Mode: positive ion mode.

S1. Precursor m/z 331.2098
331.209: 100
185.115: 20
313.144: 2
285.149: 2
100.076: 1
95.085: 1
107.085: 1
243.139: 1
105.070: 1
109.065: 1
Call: Tentative composition C15H32NaO6+. Another ion of the same compound would help confirm this. Elutes at 335 s.
Peak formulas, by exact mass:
  95.085 = C7H11+
  105.070 = C8H9+
  107.085 = C8H11+
  109.065 = C7H9O+
  185.115 = C8H18NaO3+ (loss of C7H14O3)
  331.209 = C15H32NaO6+ precursor

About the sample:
Source given for the study: environmental samples
MS platform: Q Exactive
Preparation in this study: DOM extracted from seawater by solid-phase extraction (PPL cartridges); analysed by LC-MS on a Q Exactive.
Extract: solid-phase extraction (PPL)
Setting: coral reef
Method: Q Exactive LC-MS
Material: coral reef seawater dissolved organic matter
Data set: DOM - Curacao Coral Reef
